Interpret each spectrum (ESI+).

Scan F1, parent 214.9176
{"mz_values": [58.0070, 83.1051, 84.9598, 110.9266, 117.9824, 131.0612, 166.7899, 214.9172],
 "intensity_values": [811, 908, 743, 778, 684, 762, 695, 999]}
Best ion formula, uncertain: C5HClNaO4S+. A better scan would help confirm this. Some main peaks are unassigned, so the spectrum may be mixed. The spectrum may be mixed. Retention time: 28.3 min. Energy setting: 23.

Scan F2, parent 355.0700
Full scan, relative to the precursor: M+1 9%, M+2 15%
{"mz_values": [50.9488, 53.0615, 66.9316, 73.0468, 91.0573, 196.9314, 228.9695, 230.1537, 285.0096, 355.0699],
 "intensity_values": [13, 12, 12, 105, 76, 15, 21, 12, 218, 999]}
Reads as siloxane background ion. Retention time: 28.4 min. Energy setting: 23.

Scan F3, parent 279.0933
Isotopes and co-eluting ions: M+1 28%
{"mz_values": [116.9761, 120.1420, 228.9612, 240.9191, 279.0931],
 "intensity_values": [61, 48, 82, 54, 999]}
Best ion formula, uncertain: C18H16OP+. A better scan would help confirm this. Retention time: 28.4 min. Energy setting: 23.

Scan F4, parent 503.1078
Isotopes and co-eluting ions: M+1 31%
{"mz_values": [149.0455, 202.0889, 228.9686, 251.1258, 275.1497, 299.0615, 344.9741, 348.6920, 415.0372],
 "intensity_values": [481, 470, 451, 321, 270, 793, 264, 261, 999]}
Reads as siloxane background ion. Retention time: 28.4 min. Energy setting: 23.

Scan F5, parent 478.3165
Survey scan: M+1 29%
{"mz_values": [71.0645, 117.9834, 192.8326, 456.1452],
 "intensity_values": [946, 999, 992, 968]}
Best ion formula, uncertain: C27H44NO6+. A better scan would help confirm this. Some main peaks are unassigned, so the spectrum may be mixed. Retention time: 28.4 min. Energy setting: 23.

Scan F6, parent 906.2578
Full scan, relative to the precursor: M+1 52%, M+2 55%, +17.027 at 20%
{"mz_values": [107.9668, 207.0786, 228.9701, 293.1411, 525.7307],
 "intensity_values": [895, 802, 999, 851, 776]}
Reads as siloxane background ion. A better scan would help confirm this. Retention time: 28.4 min. Energy setting: 23.

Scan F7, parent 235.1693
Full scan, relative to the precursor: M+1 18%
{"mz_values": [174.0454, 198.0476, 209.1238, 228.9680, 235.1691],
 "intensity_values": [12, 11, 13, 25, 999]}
Best ion formula, uncertain: C15H23O2+. A better scan would help confirm this. Retention time: 28.4 min. Energy setting: 23.

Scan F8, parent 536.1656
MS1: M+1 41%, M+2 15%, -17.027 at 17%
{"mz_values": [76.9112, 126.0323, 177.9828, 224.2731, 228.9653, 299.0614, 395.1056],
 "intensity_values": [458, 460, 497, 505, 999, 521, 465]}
Reads as siloxane background ion. A better scan would help confirm this. Retention time: 28.4 min. Energy setting: 23.

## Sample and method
Organism: Homo sapiens
Instrument: Thermo Orbitrap Exploris 240
Treatment: HCMV infection (TB40/E-GFP)
Time: 24 hours post infection
Material: cultured fibroblast cells
Strain: HFF-hTERT fibroblasts
This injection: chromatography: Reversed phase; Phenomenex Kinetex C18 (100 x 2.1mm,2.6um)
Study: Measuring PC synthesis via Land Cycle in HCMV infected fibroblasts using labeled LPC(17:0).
